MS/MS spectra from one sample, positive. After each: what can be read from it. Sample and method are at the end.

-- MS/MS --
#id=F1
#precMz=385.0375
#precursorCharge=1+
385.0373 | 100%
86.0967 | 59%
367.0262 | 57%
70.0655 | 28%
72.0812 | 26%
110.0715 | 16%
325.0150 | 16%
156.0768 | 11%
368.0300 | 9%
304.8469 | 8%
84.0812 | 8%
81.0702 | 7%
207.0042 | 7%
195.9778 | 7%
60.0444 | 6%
By mass alone: 156.0768 C6H10N3O2+, 110.0715 C5H8N3+, 86.0967 C5H12N+, 84.0812 C5H10N+, 81.0702 C6H9+, 72.0812 C4H10N+, 70.0655 C4H8N+, 60.0444 C2H6NO+. Possible markers: 110.0715 (histidine immonium), 86.0967 (leucine or isoleucine immonium), 70.0655 (proline immonium). No formula scored well. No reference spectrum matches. It comes off at 3.9 min.

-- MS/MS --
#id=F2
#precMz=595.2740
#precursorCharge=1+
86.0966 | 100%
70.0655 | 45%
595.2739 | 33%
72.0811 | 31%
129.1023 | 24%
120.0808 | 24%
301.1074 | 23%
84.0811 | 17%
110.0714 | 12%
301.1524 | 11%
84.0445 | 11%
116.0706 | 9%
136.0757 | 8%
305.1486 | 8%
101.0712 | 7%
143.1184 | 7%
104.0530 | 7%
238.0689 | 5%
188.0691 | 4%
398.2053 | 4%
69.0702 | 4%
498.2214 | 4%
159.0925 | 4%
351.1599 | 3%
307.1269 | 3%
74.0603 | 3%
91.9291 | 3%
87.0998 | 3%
By mass alone: 143.1184 C7H15N2O+, 129.1023 C6H13N2O+, 120.0808 C8H10N+, 116.0706 C5H10NO2+, 110.0714 C5H8N3+, 101.0712 C4H9N2O+, 86.0966 C5H12N+, 84.0811 C5H10N+, 84.0445 C4H6NO+, 72.0811 C4H10N+, 70.0655 C4H8N+. Possible markers: 120.0808 (phenylalanine immonium), 86.0966 (leucine or isoleucine immonium), 84.0811 (lysine or pipecolate immonium). No formula scored well. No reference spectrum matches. It comes off at 4.0 min.

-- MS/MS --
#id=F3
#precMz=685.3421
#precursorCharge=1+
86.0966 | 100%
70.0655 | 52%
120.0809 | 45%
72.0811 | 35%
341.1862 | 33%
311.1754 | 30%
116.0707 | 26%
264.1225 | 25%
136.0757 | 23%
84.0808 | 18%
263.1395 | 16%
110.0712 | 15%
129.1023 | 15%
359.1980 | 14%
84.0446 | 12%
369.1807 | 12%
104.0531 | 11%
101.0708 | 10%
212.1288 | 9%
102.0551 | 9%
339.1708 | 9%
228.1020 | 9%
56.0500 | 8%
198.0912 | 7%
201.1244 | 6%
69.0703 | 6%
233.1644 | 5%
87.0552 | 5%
By mass alone: 136.0757 C8H10NO+, 129.1023 C6H13N2O+, 120.0809 C8H10N+, 116.0707 C5H10NO2+, 110.0712 C5H8N3+, 102.0551 C4H8NO2+, 101.0708 C4H9N2O+, 87.0552 C3H7N2O+, 86.0966 C5H12N+, 84.0808 C5H10N+, 84.0446 C4H6NO+, 72.0811 C4H10N+, 70.0655 C4H8N+, 69.0703 C5H9+, 56.0500 C3H6N+. Possible markers: 136.0757 (tyrosine immonium), 120.0809 (phenylalanine immonium), 86.0966 (leucine or isoleucine immonium). No formula scored well. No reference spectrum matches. It comes off at 3.5 min.

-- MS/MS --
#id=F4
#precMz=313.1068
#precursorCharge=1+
253.0861 | 100% C16H13O3+ loss of C2H4O2
313.1071 | 69% precursor
211.0757 | 24% C14H11O2+
254.0892 | 7%
120.0809 | 6%
136.0760 | 2%
225.0908 | 2%
Ion formula probably C18H17O5+. It comes off at 3.9 min.
Ranked candidates for C18H16O5 [M+H]+: 0.26 Combretastatin D-1, O=C1CCc2ccc(O)c(c2)Oc2ccc(cc2)C2OC2CO1 | 0.04 O=C1CCc2ccc(O)c(c2)Oc2cccc(c2)C2OC2CO1 | 0.70 not listed

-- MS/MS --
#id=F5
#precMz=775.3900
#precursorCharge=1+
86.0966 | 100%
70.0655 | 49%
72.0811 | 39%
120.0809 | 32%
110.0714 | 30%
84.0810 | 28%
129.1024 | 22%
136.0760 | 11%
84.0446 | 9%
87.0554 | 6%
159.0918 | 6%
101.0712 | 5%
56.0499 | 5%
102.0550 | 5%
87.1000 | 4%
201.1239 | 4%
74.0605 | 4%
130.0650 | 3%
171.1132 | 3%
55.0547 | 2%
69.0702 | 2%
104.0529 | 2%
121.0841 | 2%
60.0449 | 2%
By mass alone: 159.0918 C10H11N2+, 136.0760 C8H10NO+, 129.1024 C6H13N2O+, 120.0809 C8H10N+, 110.0714 C5H8N3+, 101.0712 C4H9N2O+, 87.0554 C3H7N2O+, 86.0966 C5H12N+, 84.0810 C5H10N+, 84.0446 C4H6NO+, 72.0811 C4H10N+, 70.0655 C4H8N+. Possible markers: 120.0809 (phenylalanine immonium), 110.0714 (histidine immonium), 86.0966 (leucine or isoleucine immonium). No formula scored well. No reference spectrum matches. It comes off at 4.0 min.

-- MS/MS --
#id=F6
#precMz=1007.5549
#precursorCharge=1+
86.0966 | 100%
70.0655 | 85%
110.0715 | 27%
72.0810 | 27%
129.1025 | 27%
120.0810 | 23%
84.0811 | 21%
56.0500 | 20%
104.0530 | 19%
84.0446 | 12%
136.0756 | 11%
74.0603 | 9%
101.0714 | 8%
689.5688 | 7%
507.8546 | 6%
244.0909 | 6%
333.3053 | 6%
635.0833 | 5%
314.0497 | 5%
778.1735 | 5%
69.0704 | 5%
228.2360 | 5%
By mass alone: 129.1025 C6H13N2O+, 120.0810 C8H10N+, 110.0715 C5H8N3+, 101.0714 C4H9N2O+, 86.0966 C5H12N+, 84.0811 C5H10N+, 84.0446 C4H6NO+, 74.0603 C3H8NO+, 72.0810 C4H10N+, 70.0655 C4H8N+, 56.0500 C3H6N+. Possible markers: 120.0810 (phenylalanine immonium), 110.0715 (histidine immonium), 86.0966 (leucine or isoleucine immonium). No formula scored well. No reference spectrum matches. It comes off at 3.7 min.

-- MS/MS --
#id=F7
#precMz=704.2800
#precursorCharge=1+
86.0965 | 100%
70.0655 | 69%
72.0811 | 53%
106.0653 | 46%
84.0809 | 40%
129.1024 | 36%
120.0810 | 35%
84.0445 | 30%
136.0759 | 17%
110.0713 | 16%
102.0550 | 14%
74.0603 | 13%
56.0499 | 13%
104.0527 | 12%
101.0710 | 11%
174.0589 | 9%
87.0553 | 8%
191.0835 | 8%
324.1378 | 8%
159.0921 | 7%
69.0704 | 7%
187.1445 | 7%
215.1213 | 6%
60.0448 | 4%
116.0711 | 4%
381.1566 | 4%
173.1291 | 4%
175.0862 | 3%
By mass alone: 159.0921 C10H11N2+, 136.0759 C8H10NO+, 129.1024 C6H13N2O+, 120.0810 C8H10N+, 110.0713 C5H8N3+, 106.0653 C7H8N+, 102.0550 C4H8NO2+, 101.0710 C4H9N2O+, 87.0553 C3H7N2O+, 86.0965 C5H12N+, 84.0809 C5H10N+, 84.0445 C4H6NO+, 74.0603 C3H8NO+, 72.0811 C4H10N+, 70.0655 C4H8N+, 69.0704 C5H9+, 56.0499 C3H6N+. Possible markers: 136.0759 (tyrosine immonium), 120.0810 (phenylalanine immonium), 110.0713 (histidine immonium). No formula scored well. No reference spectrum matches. It comes off at 4.0 min.

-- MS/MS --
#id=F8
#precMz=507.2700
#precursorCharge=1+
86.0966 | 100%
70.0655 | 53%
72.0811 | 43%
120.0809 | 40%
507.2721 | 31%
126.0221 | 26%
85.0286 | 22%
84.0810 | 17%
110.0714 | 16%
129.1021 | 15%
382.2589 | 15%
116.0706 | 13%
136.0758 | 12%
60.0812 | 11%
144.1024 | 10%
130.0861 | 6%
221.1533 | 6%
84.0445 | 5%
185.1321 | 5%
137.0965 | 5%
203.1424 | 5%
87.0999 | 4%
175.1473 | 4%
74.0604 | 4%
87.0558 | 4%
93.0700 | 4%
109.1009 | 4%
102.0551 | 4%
By mass alone: 144.1024 C7H14NO2+, 137.0965 C9H13O+, 136.0758 C8H10NO+, 120.0809 C8H10N+, 116.0706 C5H10NO2+, 110.0714 C5H8N3+, 86.0966 C5H12N+, 85.0286 C4H5O2+, 84.0810 C5H10N+, 84.0445 C4H6NO+, 72.0811 C4H10N+, 70.0655 C4H8N+, 60.0812 C3H10N+. Possible markers: 120.0809 (phenylalanine immonium), 110.0714 (histidine immonium), 86.0966 (leucine or isoleucine immonium). Ranked ion formulas (unconfirmed): C26H39N2O8+, score 0.46. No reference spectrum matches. It comes off at 3.7 min.

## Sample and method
Sample origin: Mus musculus
MS platform: Q Exactive
Extract: methanol-water (1:1)
Method: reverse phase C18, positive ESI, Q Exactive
Title: ABX 3D Mouse Plates 1-16
